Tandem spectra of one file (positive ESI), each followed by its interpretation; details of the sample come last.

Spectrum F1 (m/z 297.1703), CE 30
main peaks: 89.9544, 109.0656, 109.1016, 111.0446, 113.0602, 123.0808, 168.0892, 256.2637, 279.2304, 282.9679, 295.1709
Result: Best ion formula, uncertain: C16H25O5+. This ion alone may not settle the call. Much of the strong signal is not assigned to this ion. The spectrum may be mixed. It comes off at 229 s.

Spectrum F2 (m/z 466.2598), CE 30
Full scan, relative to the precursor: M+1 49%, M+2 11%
main peaks: 88.1130, 135.0811 [C9H11O+], 191.1070 [C12H15O2+], 209.1175 [C12H17O3+]
other peaks: 78.9543, 91.0545 [C7H7+], 92.1018, 97.9369, 99.0304, 114.8520, 225.1275, 291.0156, 299.1626, 340.2098, 386.9500
Result: Best ion formula, uncertain: C28H36NO5+. A better scan would help confirm this. It comes off at 236 s.

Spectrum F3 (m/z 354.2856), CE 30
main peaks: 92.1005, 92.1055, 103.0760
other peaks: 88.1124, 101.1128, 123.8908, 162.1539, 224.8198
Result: Composition C17H40NO6+; not identified further. A better scan would help confirm this. Much of the strong signal is not assigned to this ion. The spectrum may be mixed. It comes off at 238 s.

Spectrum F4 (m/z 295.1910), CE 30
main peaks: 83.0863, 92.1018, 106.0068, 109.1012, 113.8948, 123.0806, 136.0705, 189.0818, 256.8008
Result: Best ion formula, uncertain: C17H27O4+. Much of the strong signal is not assigned to this ion. The spectrum may be mixed. It comes off at 231 s.

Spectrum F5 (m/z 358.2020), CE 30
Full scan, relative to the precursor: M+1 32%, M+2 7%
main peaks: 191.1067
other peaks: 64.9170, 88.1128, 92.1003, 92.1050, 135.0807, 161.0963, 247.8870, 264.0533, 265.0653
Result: Composition C21H28NO4+; not identified further. A better scan would help confirm this. It comes off at 231 s.

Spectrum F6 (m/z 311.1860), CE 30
main peaks: 59.8889, 69.0706 [C5H9+], 83.0863 [C6H11+], 85.0656 [C5H9O+], 92.1024, 95.0865 [C7H11+], 109.1018 [C8H13+], 121.1013 [C9H13+], 123.1172 [C9H15+], 133.8485, 151.1123 [C10H15O+], 235.7538
Result: Best ion formula, uncertain: C17H27O5+. This spectrum alone may not be enough to confirm it. The spectrum may be mixed. It comes off at 229 s.

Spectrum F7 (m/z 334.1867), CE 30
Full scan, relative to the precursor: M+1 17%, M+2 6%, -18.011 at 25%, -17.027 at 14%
main peaks: 63.9326, 95.9709, 97.0656 [C6H9O+], 101.0605 [C5H9O2+], 111.0449 [C6H7O2+], 111.0813 [C7H11O+], 113.0602 [C6H9O2+], 131.0704 [C6H11O3+], 177.0228, 199.0971 [C10H15O4+], 302.9434
Result: Ion C15H28NO7+, likely [M+NH4]+ of C15H24O7; structure open. A better scan would help confirm this. It comes off at 231 s.

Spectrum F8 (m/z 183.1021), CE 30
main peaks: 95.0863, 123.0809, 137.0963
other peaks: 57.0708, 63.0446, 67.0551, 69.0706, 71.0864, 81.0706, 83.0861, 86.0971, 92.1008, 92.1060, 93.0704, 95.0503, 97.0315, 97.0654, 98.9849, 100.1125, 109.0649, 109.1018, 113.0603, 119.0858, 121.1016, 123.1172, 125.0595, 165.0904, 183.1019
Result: Neutral losses: CH2O2 to 137.0963, C2H4O2 to 123.0809. By mass alone: 123.0809 C8H11O+, 119.0858 C9H11+, 113.0603 C6H9O2+, 109.1018 C8H13+, 95.0863 C7H11+, 93.0704 C7H9+, 83.0861 C6H11+, 81.0706 C6H9+, 71.0864 C5H11+, 69.0706 C5H9+, 57.0708 C4H9+. No formula scored well. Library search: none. The spectrum may be mixed. It comes off at 231 s.

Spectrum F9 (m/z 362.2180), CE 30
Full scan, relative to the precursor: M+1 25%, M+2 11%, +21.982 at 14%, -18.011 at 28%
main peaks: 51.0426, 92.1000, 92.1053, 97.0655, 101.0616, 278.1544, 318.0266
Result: Best ion formula, uncertain: C17H32NO7+. A better scan would help confirm this. Much of the strong signal is not assigned to this ion. It comes off at 230 s.

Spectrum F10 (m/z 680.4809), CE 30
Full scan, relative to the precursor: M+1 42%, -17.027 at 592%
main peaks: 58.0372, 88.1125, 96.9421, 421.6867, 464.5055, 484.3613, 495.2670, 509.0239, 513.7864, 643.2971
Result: Composition C42H67NO4P+; not identified further. This ion alone may not settle the call. Much of the strong signal is not assigned to this ion. It comes off at 230 s.

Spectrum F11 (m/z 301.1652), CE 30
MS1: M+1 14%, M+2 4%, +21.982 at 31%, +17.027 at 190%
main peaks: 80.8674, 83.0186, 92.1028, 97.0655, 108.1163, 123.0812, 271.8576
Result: Best ion formula, uncertain: C15H25O6+. This ion alone may not settle the call. Much of the strong signal is not assigned to this ion. It comes off at 230 s.

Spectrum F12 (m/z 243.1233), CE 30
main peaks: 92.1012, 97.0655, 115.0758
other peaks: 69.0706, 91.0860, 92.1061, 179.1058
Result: Neutral losses: C6H10O4 to 97.0655. By mass alone: 115.0758 C6H11O2+, 97.0655 C6H9O+, 69.0706 C5H9+. No formula scored well. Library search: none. The spectrum may be mixed. It comes off at 235 s.

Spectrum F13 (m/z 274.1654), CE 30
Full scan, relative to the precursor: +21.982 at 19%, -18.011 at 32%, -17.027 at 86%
main peaks: 71.9036, 92.1009, 101.0606 [C5H9O2+], 104.0346 [C3H6NO3+], 113.0602 [C6H9O2+], 193.1222, 221.1183 [C13H17O3+]
Result: Best ion formula, uncertain: C13H24NO5+. A better scan would help confirm this. It comes off at 229 s.

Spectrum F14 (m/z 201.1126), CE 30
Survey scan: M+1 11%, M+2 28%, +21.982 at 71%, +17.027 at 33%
main peaks: 92.1015, 95.0862 [C7H11+], 97.0654 [C6H9O+], 109.1020 [C8H13+], 113.0601 [C6H9O2+], 115.0759 [C6H11O2+], 123.0808 [C8H11O+], 141.0555 [C7H9O3+], 159.1163, 186.9081
Result: Best ion formula, uncertain: C10H17O4+. It comes off at 230 s.

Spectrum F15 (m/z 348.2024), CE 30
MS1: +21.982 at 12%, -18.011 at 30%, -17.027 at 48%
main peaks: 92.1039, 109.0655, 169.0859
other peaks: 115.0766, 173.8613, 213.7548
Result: Best ion formula, uncertain: C16H30NO7+. This spectrum alone may not be enough to confirm it. Much of the strong signal is not assigned to this ion. It comes off at 236 s.

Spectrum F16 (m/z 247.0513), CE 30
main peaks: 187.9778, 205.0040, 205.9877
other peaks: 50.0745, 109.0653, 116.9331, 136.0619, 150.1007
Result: Likely inorganic or metal-containing ion. A better scan would help confirm this. The spectrum may be mixed. It comes off at 234 s.

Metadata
Sample origin: Homo sapiens
Instrument: Thermo Q Exactive Orbitrap
This injection: material: melanoma cells; strain: A375; extract: methanol; method: positive ion mode, C18 reversed phase; chromatography: Reversed phase; Phenomenex Kinetex C18 (30 x 2.1mm,1.7 um)
Study: Ranolazine induced metabolic rewiring improves melanoma responses to targeted therapy and immunotherapy - lipidomics
